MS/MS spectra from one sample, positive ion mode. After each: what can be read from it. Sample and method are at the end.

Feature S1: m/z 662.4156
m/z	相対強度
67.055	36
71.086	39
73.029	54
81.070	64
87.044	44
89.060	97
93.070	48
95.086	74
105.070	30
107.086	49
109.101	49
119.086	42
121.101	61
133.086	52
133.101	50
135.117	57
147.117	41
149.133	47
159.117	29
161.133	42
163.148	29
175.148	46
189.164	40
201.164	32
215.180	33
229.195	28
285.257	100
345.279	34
Small ions: 163.148 C12H19+, 161.133 C12H17+, 159.117 C12H15+, 149.133 C11H17+, 147.117 C11H15+, 135.117 C10H15+, 121.101 C9H13+, 119.086 C9H11+, 109.101 C8H13+, 107.086 C8H11+, 105.070 C8H9+, 95.086 C7H11+, 93.070 C7H9+, 89.060 C4H9O2+, 87.044 C4H7O2+, 81.070 C6H9+, 73.029 C3H5O2+, 71.086 C5H11+, 67.055 C5H7+. Formula: undetermined. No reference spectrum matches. Retention 7.1 min.

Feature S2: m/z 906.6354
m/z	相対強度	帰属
87.044	4	C4H7O2+
89.060	26	C4H9O2+
133.086	14
177.112	3
255.232	100	C16H31O2+
256.235	6
[M+NH4]+ of C44H88O17; probably CCCCCCCCCCCCCC(=O)OCCOCCOCCOCCOCCOCCOCCOCCOCCOCCOCCOCCOCCOCCOCCO or a near isomer. Likely class: Fatty Acyls. Retention 7.2 min.
Chance of each structure for C44H88O17 [M+NH4]+: 77% CCCCCCCCCCCCCC(=O)OCCOCCOCCOCCOCCOCCOCCOCCOCCOCCOCCOCCOCCOCCOCCO | 23% something else

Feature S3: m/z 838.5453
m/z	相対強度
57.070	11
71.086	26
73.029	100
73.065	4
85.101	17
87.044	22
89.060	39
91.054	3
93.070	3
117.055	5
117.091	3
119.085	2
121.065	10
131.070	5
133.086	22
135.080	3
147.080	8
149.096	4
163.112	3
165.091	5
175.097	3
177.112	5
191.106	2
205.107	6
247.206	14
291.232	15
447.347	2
Small ions: 131.070 C6H11O3+, 121.065 C8H9O+, 89.060 C4H9O2+, 87.044 C4H7O2+, 85.101 C6H13+, 73.029 C3H5O2+, 71.086 C5H11+, 57.070 C4H9+. Formula: undetermined. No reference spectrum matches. Retention 7.1 min.

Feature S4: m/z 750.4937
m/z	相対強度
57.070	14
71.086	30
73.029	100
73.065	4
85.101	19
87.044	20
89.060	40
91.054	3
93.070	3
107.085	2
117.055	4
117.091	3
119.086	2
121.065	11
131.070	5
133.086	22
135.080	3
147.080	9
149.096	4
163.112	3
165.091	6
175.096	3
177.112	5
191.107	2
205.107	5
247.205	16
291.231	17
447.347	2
Small ions: 131.070 C6H11O3+, 121.065 C8H9O+, 89.060 C4H9O2+, 87.044 C4H7O2+, 85.101 C6H13+, 73.029 C3H5O2+, 71.086 C5H11+, 57.070 C4H9+. Formula: undetermined. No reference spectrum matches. Retention 7.1 min.

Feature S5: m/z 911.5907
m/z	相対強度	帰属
67.054	4	C5H7+
71.086	15	C5H11+
73.028	4	C3H5O2+
79.054	7	C6H7+
81.070	7	C6H9+
85.101	6	C6H13+
87.044	27	C4H7O2+
89.060	52	C4H9O2+
90.063	4
91.054	8	C7H7+
93.070	8	C7H9+
95.086	6	C7H11+
105.070	6	C8H9+
107.085	9	C8H11+
117.070	6	C9H9+
119.086	5	C9H11+
133.086	19
133.101	5
171.117	5	C13H15+
177.112	5	C8H17O4+
201.058	4
255.233	14	C16H31O2+
256.235	24
271.979	4
488.598	4
550.072	4
683.384	7	C30H60NaO15+
911.594	100	precursor
[M+Na]+ of C44H88O17; probably CCCCCCCCCCCCCC(=O)OCCOCCOCCOCCOCCOCCOCCOCCOCCOCCOCCOCCOCCOCCOCCO or a near isomer. Likely class: Fatty Acyls. Another ion of the same compound would help confirm this. Retention 7.2 min.

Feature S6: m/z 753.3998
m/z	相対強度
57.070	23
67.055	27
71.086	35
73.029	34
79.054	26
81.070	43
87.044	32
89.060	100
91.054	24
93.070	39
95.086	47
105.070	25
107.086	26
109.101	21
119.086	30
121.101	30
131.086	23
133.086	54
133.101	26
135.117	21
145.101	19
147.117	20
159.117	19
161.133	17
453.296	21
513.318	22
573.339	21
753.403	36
Small ions: 161.133 C12H17+, 159.117 C12H15+, 147.117 C11H15+, 145.101 C11H13+, 135.117 C10H15+, 131.086 C10H11+, 121.101 C9H13+, 119.086 C9H11+, 109.101 C8H13+, 107.086 C8H11+, 105.070 C8H9+, 95.086 C7H11+, 93.070 C7H9+, 91.054 C7H7+, 89.060 C4H9O2+, 87.044 C4H7O2+, 81.070 C6H9+, 79.054 C6H7+, 73.029 C3H5O2+, 71.086 C5H11+, 67.055 C5H7+, 57.070 C4H9+. Formula: undetermined. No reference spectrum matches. Retention 7.1 min.

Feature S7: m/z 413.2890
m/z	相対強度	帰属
55.055	8	C4H7+
57.070	8	C4H9+
61.029	6	C2H5O2+
67.055	47	C5H7+
69.070	20	C5H9+
79.054	14	C6H7+
81.070	96	C6H9+
83.086	12	C6H11+
93.070	30	C7H9+
95.086	100	C7H11+
97.101	11	C7H13+
98.975	9
107.086	26	C8H11+
109.101	62	C8H13+
111.117	6	C8H15+
116.986	11
121.101	46	C9H13+
123.117	37	C9H15+
134.997	8
135.117	41	C10H15+
137.132	27	C10H17+
149.133	42	C11H17+
151.148	13	C11H19+
163.148	35	C12H19+
177.007	7
177.164	20	C13H21+
191.179	7	C14H23+
233.226	40	C17H29+
Best ion formula, uncertain: C23H41O6+. Retention 7.1 min.
Chance of each structure for C23H40O6 [M+H]+: 22% 2,4-diacetyloxyheptadec-16-enyl acetate, C=CCCCCCCCCCCCC(CC(COC(C)=O)OC(C)=O)OC(C)=O | 78% something else

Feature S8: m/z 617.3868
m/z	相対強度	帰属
57.070	3	C4H9+
67.055	2	C5H7+
71.086	7	C5H11+
73.029	10	C3H5O2+
73.065	1	C4H9O+
81.070	2	C6H9+
85.101	4	C6H13+
87.044	6	C4H7O2+
89.060	15	C4H9O2+
91.054	1	C7H7+
93.070	2	C7H9+
95.086	2	C7H11+
107.086	2	C8H11+
109.101	1	C8H13+
119.086	1	C9H11+
121.065	3	C8H9O+
131.070	1	C6H11O3+
133.086	8
145.101	1	C11H13+
147.080	1	C10H11O+
165.091	2	C10H13O2+
177.112	3	C8H17O4+
227.200	1	C14H27O2+
247.206	3	C17H27O+
257.226	3	C19H29+
291.231	3	C19H31O2+
417.210	2	C18H34NaO9+
617.387	100	precursor
C30H58NaO11+; most likely C30H58O11 as [M+Na]+. No structure assigned. Retention 7.2 min.
Chance of each structure for C30H58O11 [M+Na]+: 26% CCCCCCCCCCCC(=O)OCCOCCOCCOCCOCCOCCOCCOCCOC(C)=O | 74% something else

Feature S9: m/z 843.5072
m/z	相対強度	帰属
57.070	17	C4H9+
67.055	14	C5H7+
71.086	19	C5H11+
73.029	13	C3H5O2+
79.054	16	C6H7+
81.070	18	C6H9+
85.101	10	C6H13+
87.044	41	C4H7O2+
89.060	100	C4H9O2+
91.054	14	C7H7+
93.070	16	C7H9+
95.085	20	C7H11+
105.070	12	C8H9+
107.086	11	C8H11+
109.101	13	C8H13+
119.086	10	C9H11+
121.101	9	C9H13+
131.070	9	C6H11O3+
131.085	10	C10H11+
133.086	52
133.101	14
145.101	9	C11H13+
171.138	60	C10H19O2+
177.112	11	C8H17O4+
227.200	15	C14H27O2+
241.180	39	C14H25O3+
325.273	18	C20H37O3+
447.346	9
C42H76NaO15+; most likely C42H76O15 as [M+Na]+. No structure assigned. Another ion of the same compound would help confirm this. Retention 7.1 min.

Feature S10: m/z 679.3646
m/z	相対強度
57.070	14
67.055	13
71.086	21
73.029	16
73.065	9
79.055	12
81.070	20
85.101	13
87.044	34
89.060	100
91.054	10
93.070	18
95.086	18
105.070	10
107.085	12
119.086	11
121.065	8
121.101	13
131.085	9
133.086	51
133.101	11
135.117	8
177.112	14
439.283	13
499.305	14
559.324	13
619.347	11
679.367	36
Small ions: 135.117 C10H15+, 131.085 C10H11+, 121.101 C9H13+, 121.065 C8H9O+, 119.086 C9H11+, 107.085 C8H11+, 105.070 C8H9+, 95.086 C7H11+, 93.070 C7H9+, 91.054 C7H7+, 89.060 C4H9O2+, 87.044 C4H7O2+, 85.101 C6H13+, 81.070 C6H9+, 79.055 C6H7+, 73.065 C4H9O+, 73.029 C3H5O2+, 71.086 C5H11+, 67.055 C5H7+, 57.070 C4H9+. Tentative formulas, best first: C31H55N2O14+ (score 0.23, explains 96%). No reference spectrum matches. Retention 7.2 min.

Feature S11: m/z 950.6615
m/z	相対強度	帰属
87.044	6	C4H7O2+
89.060	30	C4H9O2+
133.086	16
177.112	4	C8H17O4+
255.232	100	C16H31O2+
256.235	7
[M+NH4]+ of C46H92O18; probably CCCCCCCCCCCCCC(=O)OCCOCCOCCOCCOCCOCCOCCOCCOCCOCCOCCOCCOCCOCCOCCOCCO or a near isomer. Retention 7.2 min.
Chance of each structure for C46H92O18 [M+NH4]+: 75% CCCCCCCCCCCCCC(=O)OCCOCCOCCOCCOCCOCCOCCOCCOCCOCCOCCOCCOCCOCCOCCOCCO | 25% something else

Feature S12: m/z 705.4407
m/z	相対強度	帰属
57.070	7	C4H9+
67.055	3	C5H7+
71.086	13	C5H11+
73.029	23	C3H5O2+
73.065	3	C4H9O+
79.054	2	C6H7+
81.070	3	C6H9+
85.101	7	C6H13+
87.044	18	C4H7O2+
89.060	38	C4H9O2+
91.054	3	C7H7+
93.070	3	C7H9+
95.086	3	C7H11+
105.070	2	C8H9+
107.086	3	C8H11+
119.085	2	C9H11+
121.065	5	C8H9O+
131.070	3	C6H11O3+
133.086	18
135.117	2	C10H15+
147.080	3	C10H11O+
165.091	2	C10H13O2+
177.112	6	C8H17O4+
227.200	3	C14H27O2+
247.205	5	C17H27O+
291.231	5	C19H31O2+
505.265	3
705.440	100	precursor
Best ion formula, uncertain: C34H66NaO13+. A better scan would help confirm this. Retention 7.1 min.
Chance of each structure for C34H66O13 [M+Na]+: 7% CCCCCCCCCCCCCC(=O)OCCOCCOCCOCCOCCOCCOCCOCCOCCOCC(=O)O (in silico) | 3% CCCCCCCCCCCC(=O)OCCOCCOCCOCCOCCOCCOCCOCCOCCOCCOC(C)=O | 90% something else

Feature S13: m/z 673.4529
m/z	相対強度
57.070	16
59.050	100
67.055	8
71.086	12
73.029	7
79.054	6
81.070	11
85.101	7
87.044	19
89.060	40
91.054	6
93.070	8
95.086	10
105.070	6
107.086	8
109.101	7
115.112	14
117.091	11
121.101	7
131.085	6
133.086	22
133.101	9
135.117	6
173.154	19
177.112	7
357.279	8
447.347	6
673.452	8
Tentative formulas, best first: C36H65O11+ (score 0.54, explains 100%). The first would be C36H64O11 as [M+H]+. Assuming C36H65O11+: fragment formulas: 447.347 C28H47O4+, 357.279 C24H37O2+, 177.112 C8H17O4+, 173.154 C10H21O2+, 135.117 C10H15+, 131.085 C10H11+, 121.101 C9H13+, 117.091 C6H13O2+, 115.112 C7H15O+, 109.101 C8H13+, 107.086 C8H11+, 105.070 C8H9+, 95.086 C7H11+, 93.070 C7H9+, 91.054 C7H7+, 89.060 C4H9O2+, 87.044 C4H7O2+, 85.101 C6H13+, 81.070 C6H9+, 79.054 C6H7+, 73.029 C3H5O2+, 71.086 C5H11+, 67.055 C5H7+, 59.050 C3H7O+, 57.070 C4H9+. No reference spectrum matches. Retention 7.2 min.

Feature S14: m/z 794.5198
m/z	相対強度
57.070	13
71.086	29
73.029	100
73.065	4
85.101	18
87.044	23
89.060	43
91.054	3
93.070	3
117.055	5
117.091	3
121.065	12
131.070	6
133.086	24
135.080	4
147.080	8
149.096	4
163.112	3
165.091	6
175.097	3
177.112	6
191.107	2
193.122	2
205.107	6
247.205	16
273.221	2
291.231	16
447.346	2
Small ions: 131.070 C6H11O3+, 121.065 C8H9O+, 89.060 C4H9O2+, 87.044 C4H7O2+, 85.101 C6H13+, 73.029 C3H5O2+, 71.086 C5H11+, 57.070 C4H9+. Formula: undetermined. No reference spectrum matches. Retention 7.1 min.

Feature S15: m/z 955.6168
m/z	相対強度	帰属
57.070	22	C4H9+
67.055	24	C5H7+
69.034	16	C4H5O+
71.086	17	C5H11+
73.029	18	C3H5O2+
79.054	29	C6H7+
81.070	28	C6H9+
85.101	9	C6H13+
87.044	51	C4H7O2+
89.060	100	C4H9O2+
91.054	30	C7H7+
93.070	30	C7H9+
95.049	18	C6H7O+
95.086	29	C7H11+
105.070	25	C8H9+
107.085	20	C8H11+
117.070	17	C9H9+
121.065	9	C8H9O+
129.070	17	C10H9+
131.085	25	C10H11+
133.086	40
133.101	20
145.101	20	C11H13+
157.101	16	C12H13+
159.117	22	C12H15+
255.232	9	C16H31O2+
256.235	20
955.623	58	precursor
Tentatively CCCCCCCCCCCCCC(=O)OCCOCCOCCOCCOCCOCCOCCOCCOCCOCCOCCOCCOCCOCCOCCOCCO or a related isomer (C46H92O18, [M+Na]+). Likely class: Fatty Acyls. Another ion of the same compound would help confirm this. Retention 7.2 min.

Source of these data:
Species: Homo sapiens
MS platform: Q Exactive
Study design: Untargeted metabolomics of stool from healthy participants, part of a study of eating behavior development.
Method: C18 RP-UHPLC, Q Exactive, positive mode
Extract: ethanol-water (9:1)
Material: stool
Clinical group: healthy
Title: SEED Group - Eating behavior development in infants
